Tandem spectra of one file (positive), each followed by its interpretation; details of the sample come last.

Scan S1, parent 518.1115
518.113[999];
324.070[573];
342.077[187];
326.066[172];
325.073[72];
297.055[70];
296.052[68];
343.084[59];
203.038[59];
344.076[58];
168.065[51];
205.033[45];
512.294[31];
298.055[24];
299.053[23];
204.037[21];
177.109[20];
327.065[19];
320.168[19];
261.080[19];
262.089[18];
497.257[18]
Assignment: [M+H]+ of C24H21ClFN3O7; a weak lead is 1-hydroxymidazolam beta-glucuronide, O=C(O)C1OC(OCc2ncc3n2-c2ccc(Cl)cc2C(c2ccccc2F)=NC3)C(O)C(O)C1O or something close to it. Likely class: Benzodiazepines. Retention time: 3.4 min.
Ranked candidates for C24H21ClFN3O7 [M+H]+: 64% 1-hydroxymidazolam beta-glucuronide, O=C(O)C1OC(OCc2ncc3n2-c2ccc(Cl)cc2C(c2ccccc2F)=NC3)C(O)C(O)C1O; 5% 4-hydroxymidazolam beta-glucuronide, Cc1ncc2n1-c1ccc(Cl)cc1C(c1ccccc1F)=NC2OC1OC(C(=O)O)C(O)C(O)C1O; 31% not listed
Peak formulas, by exact mass: m/z 168.065 C8H10NO3+; m/z 205.033 C7H9O7+; m/z 298.055 C16H10ClFN3+; m/z 324.070 C18H12ClFN3+; m/z 344.076 C17H14NO7+; m/z 518.113 C24H22ClFN3O7+ (precursor)

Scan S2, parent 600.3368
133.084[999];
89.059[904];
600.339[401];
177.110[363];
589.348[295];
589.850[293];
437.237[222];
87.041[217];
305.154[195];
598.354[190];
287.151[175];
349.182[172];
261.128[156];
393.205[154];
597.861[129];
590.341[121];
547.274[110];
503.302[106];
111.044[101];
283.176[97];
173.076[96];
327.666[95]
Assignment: By mass alone: 111.044 C6H7O2+, 89.059 C4H9O2+. Commonly read as 89.059 (polyethylene glycol unit), though other structures fit. Retention time: 3.5 min.

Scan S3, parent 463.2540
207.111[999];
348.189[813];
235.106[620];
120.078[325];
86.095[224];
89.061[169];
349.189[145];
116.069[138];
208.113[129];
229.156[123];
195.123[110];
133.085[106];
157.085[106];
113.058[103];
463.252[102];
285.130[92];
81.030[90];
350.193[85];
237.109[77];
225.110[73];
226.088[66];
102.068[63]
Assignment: C23H35N4O6+; most likely C23H34N4O6 as [M+H]+. No structure assigned. This scan alone may not settle the call. Retention time: 3.6 min.
Ranked candidates for C23H34N4O6 [M+H]+: 5% CCC(C)C(NC(=O)C(Cc1ccccc1)NC(=O)C(N)CO)C(=O)N1CCCC1C(=O)O (in silico); 5% CC(C)CC(NC(=O)C(Cc1ccccc1)NC(=O)C(N)CO)C(=O)N1CCCC1C(=O)O (in silico); 90% not listed
Peak formulas, by exact mass: m/z 86.095 C5H12N+; m/z 157.085 C8H13O3+; m/z 229.156 C11H21N2O3+; m/z 235.106 C12H15N2O3+; m/z 348.189 C18H26N3O4+; m/z 349.189 C22H25N2O2+; m/z 463.252 C23H35N4O6+ (precursor)

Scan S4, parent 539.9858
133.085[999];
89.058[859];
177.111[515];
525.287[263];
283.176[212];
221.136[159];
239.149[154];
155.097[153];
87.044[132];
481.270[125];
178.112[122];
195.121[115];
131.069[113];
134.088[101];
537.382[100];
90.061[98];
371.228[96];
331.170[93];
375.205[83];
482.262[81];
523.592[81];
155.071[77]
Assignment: By mass alone: 155.071 C8H11O3+, 87.044 C4H7O2+. Retention time: 3.7 min.

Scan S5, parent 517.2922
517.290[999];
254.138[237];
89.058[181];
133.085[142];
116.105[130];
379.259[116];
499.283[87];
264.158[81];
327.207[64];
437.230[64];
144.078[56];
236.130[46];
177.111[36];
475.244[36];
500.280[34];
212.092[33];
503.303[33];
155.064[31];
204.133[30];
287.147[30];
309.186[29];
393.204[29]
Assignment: Losses from the precursor: C3H6 to 475.244. Retention time: 3.7 min.

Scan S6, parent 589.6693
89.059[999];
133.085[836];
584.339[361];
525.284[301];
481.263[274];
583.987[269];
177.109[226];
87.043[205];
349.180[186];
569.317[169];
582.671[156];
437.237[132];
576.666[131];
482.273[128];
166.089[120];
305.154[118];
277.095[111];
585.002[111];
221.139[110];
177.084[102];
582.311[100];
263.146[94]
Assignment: By mass alone: 89.059 C4H9O2+, 87.043 C4H7O2+. Commonly read as 89.059 (polyethylene glycol unit), though other structures fit. Retention time: 3.8 min.

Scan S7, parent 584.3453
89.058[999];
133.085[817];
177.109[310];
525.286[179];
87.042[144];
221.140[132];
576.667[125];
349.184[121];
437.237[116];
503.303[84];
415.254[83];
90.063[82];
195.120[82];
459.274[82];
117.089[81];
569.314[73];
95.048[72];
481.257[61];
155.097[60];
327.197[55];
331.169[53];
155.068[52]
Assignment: Best ion formula, uncertain: C30H50NO10+. The call may need more than this one scan. Retention time: 3.8 min.
Ranked candidates for C30H46O10 [M+NH4]+: 19% C=C1C2CCC3C4(C)CC(OC5OC(COC(=O)CC(C)C)C(O)C(O)C5O)CC(C(=O)O)C4CCC3(C2)C1O; 19% C=C1C2CCC3C4(C)CC(OC5OC(CO)C(O)C(O)C5OC(=O)CC(C)C)CC(C(=O)O)C4CCC3(C2)C1O; 62% not listed
Peak formulas, by exact mass: m/z 89.058 C4H9O2+; m/z 133.085 C6H13O3+; m/z 221.140 C13H19NO2+•; m/z 349.184 C16H29O8+; m/z 415.254 C18H39O10+; m/z 437.237 C20H37O10+; m/z 459.274 C27H39O6+; m/z 481.257 C29H37O6+

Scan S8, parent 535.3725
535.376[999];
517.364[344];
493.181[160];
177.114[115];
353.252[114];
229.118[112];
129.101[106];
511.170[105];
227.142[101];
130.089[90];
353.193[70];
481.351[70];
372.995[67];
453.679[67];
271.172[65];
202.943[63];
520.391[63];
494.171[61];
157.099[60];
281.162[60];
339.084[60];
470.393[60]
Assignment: Best ion formula, uncertain: C30H51N2O6+. This scan alone may not settle the call. Retention time: 3.8 min.

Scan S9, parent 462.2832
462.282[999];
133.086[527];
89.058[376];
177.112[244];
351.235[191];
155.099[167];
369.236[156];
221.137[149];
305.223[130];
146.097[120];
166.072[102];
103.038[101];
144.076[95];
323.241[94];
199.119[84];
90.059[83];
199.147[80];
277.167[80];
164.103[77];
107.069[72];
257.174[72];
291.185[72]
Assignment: Best ion formula, uncertain: C26H40NO6+. This scan alone may not settle the call. Retention time: 3.8 min.
Peak formulas, by exact mass: m/z 103.038 C4H7O3+; m/z 107.069 C4H11O3+; m/z 146.097 C10H12N+; m/z 199.147 C15H19+; m/z 257.174 C14H25O4+; m/z 277.167 C16H23NO3+•; m/z 323.241 C16H35O6+; m/z 462.282 C26H40NO6+ (precursor)

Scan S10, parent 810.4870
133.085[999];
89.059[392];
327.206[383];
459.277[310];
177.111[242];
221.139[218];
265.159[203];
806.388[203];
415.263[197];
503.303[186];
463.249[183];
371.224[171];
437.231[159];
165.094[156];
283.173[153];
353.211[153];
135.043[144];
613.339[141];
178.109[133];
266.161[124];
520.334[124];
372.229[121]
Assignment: By mass alone: 89.059 C4H9O2+. Commonly read as 89.059 (polyethylene glycol unit), though other structures fit. Retention time: 3.9 min.

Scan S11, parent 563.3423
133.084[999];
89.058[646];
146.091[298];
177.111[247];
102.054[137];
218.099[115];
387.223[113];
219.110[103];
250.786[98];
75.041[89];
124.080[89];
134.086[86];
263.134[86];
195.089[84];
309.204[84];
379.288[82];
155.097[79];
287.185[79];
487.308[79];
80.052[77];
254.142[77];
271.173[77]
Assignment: By mass alone: 146.091 C5H12N3O2+, 102.054 C4H8NO2+. Retention time: 4.0 min.

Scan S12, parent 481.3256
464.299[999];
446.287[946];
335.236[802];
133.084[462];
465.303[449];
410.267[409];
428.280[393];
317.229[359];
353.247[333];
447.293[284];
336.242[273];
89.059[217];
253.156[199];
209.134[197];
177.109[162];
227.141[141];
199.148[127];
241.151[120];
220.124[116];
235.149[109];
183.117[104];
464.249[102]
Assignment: Tentatively 7-oxo-glycodeoxycholate, CC(CCC(=O)NCC(=O)O)C1CCC2C3C(=O)CC4CC(O)CCC4(C)C3CC(O)C12C (C26H41NO6, [M+NH4]+). Retention time: 4.1 min.
Ranked candidates for C26H41NO6 [M+NH4]+: 55% 7-oxo-glycodeoxycholate, CC(CCC(=O)NCC(=O)O)C1CCC2C3C(=O)CC4CC(O)CCC4(C)C3CC(O)C12C; 45% not listed
Peak formulas, by exact mass: m/z 183.117 C14H15+; m/z 199.148 C15H19+; m/z 220.124 C17H16+•; m/z 235.149 C18H19+; m/z 335.236 C24H31O+; m/z 353.247 C24H33O2+; m/z 410.267 C26H36NO3+ (loss of H9NO3); m/z 428.280 C26H38NO4+ (loss of 2 H2O + NH3); m/z 446.287 C26H40NO5+ (loss of H2O + NH3); m/z 464.299 C26H42NO6+ (loss of NH3)

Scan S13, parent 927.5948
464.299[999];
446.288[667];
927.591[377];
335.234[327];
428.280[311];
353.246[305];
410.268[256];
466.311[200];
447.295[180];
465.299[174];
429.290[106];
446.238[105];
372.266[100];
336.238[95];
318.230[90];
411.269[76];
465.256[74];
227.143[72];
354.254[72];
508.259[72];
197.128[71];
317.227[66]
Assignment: Best ion formula, uncertain: C52H83N2O12+. Retention time: 4.1 min.
Peak formulas, by exact mass: m/z 197.128 C10H17N2O2+; m/z 227.143 C16H19O+; m/z 317.227 C24H29+; m/z 353.246 C24H33O2+; m/z 372.266 C27H34N+; m/z 410.268 C26H36NO3+; m/z 428.280 C26H38NO4+; m/z 429.290 C29H37N2O+; m/z 446.238 C21H36NO9+; m/z 446.288 C26H40NO5+; m/z 447.295 C23H43O8+; m/z 464.299 C26H42NO6+; m/z 466.311 C33H40NO+; m/z 927.591 C52H83N2O12+ (precursor)

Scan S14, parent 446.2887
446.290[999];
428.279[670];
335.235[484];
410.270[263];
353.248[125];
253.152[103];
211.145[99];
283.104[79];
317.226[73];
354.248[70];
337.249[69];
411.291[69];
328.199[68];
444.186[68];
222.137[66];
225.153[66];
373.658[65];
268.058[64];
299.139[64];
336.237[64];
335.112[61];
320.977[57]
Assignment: Best ion formula, uncertain: C26H40NO5+. Retention time: 4.1 min.
Ranked candidates: 30% 7-oxo-glycodeoxycholate, CC(CCC(=O)NCC(=O)O)C1CCC2C3C(=O)CC4CC(O)CCC4(C)C3CC(O)C12C as [M+H-H2O]+; 7% CC(CCC(=O)NCC(=O)O)C1CCC2C3C(O)CC4CC(O)C=CC4(C)C3C=CC12C as [M+H]+; 4% CC(CCC(=O)NCC(=O)O)C1CCC2C3C(O)CC4=CC(=O)CCC4(C)C3CCC12C as [M+H]+; 59% not listed
Peak formulas, by exact mass: m/z 317.226 C24H29+; m/z 335.235 C24H31O+; m/z 353.248 C24H33O2+ (loss of C2H7NO3); m/z 410.270 C26H36NO3+ (loss of 2 H2O); m/z 428.279 C26H38NO4+ (loss of H2O); m/z 446.290 C26H40NO5+ (precursor)

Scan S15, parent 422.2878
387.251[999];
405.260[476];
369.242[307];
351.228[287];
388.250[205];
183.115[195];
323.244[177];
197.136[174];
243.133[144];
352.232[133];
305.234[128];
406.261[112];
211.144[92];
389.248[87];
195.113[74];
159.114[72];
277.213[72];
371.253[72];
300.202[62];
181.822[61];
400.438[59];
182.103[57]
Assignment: Ion formula C24H40NO5+; adduct and structure open. This scan alone may not settle the call. Retention time: 4.2 min.

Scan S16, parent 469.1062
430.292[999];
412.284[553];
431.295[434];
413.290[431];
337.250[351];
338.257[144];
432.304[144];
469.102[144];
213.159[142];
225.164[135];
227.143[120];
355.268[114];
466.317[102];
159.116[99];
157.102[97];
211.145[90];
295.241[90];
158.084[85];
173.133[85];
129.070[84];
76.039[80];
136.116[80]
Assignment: By mass alone: 173.133 C13H17+, 157.102 C12H13+, 129.070 C10H9+, 76.039 C2H6NO2+. Retention time: 4.3 min.

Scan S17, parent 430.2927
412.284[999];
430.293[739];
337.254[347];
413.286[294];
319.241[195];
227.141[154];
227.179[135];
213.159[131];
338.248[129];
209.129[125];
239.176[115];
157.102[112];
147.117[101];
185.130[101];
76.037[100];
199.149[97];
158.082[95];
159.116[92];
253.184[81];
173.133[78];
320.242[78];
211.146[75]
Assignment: Ion formula C26H40NO4+; adduct and structure open. This scan alone may not settle the call. Retention time: 4.3 min.
Peak formulas, by exact mass: m/z 147.117 C11H15+; m/z 159.116 C12H15+; m/z 173.133 C13H17+; m/z 199.149 C15H19+; m/z 211.146 C16H19+; m/z 227.179 C17H23+; m/z 319.241 C24H31+; m/z 338.248 C23H32NO+ (loss of C3H8O3); m/z 412.284 C26H38NO3+ (loss of H2O); m/z 430.293 C26H40NO4+ (precursor)

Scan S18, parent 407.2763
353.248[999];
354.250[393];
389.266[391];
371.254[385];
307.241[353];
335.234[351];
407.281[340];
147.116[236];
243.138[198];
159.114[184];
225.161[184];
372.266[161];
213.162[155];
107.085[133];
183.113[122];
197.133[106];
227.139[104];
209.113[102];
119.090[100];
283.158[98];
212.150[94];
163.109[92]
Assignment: C24H39O5+; most likely C24H38O5 as [M+H]+. No structure assigned. This scan alone may not settle the call. Retention time: 4.5 min.
Ranked candidates for C24H38O5 [M+H]+: 28% 3-alpha-7-beta-12-keto, CC(CCC(=O)O)C1CCC2C3C(O)CC4CC(O)CCC4(C)C3CC(=O)C12C; 4% 3alpha,6beta,7beta-Trihydroxy-5beta-chol-22-en-24-oic Acid, CC(C=CC(=O)O)C1CCC2C3C(O)C(O)C4CC(O)CCC4(C)C3CCC12C; 3% CC(CCC(=O)O)C1CCC2C3CC(O)C4CC(O)CCC4(C)C3CC(=O)C12C; 3% CC(CCC(=O)O)C1CCC2C3C(O)CC4CC(O)CCC4(C)C3C(=O)CC12C; 62% not listed
Peak formulas, by exact mass: m/z 107.085 C8H11+; m/z 147.116 C11H15+; m/z 197.133 C15H17+; m/z 307.241 C23H31+; m/z 335.234 C24H31O+ (loss of H8O4); m/z 353.248 C24H33O2+ (loss of 3 H2O); m/z 372.266 C24H36O3+•; m/z 389.266 C24H37O4+ (loss of H2O); m/z 407.281 C24H39O5+ (precursor)

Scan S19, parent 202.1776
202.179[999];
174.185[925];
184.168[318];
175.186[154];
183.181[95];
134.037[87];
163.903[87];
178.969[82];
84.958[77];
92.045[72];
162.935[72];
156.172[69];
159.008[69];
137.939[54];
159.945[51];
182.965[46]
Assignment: Losses from the precursor: H2O to 184.168. Retention time: 4.5 min.

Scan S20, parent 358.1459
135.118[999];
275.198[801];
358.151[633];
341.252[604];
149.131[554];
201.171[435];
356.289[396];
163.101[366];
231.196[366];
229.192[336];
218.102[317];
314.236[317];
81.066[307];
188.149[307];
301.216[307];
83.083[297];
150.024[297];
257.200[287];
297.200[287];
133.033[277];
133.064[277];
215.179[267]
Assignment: No confident match or formula. Retention time: 5.4 min.

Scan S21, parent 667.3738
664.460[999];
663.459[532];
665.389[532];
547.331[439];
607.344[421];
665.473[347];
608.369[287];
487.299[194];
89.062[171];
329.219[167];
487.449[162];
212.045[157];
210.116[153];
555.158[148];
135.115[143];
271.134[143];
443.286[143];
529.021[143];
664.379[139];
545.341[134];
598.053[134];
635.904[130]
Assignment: Unknown. Retention time: 6.7 min.

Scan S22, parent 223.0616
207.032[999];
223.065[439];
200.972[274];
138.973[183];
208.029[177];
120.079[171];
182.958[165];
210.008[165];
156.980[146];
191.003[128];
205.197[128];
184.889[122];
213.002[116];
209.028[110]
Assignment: Probably not a sample metabolite as such: iron adduct ion, FeC7H19O4+. This scan alone may not settle the call. Retention time: 8.1 min.

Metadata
Sample origin: Homo sapiens
MS platform: maXis
Study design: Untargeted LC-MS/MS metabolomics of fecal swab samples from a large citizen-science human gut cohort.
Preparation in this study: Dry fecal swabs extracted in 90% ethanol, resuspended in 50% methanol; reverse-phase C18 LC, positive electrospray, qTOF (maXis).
Material: feces
Extract: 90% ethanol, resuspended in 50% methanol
Clinical group: unhealthy (not otherwise specified)
Dataset: AmericanGut3K dataset
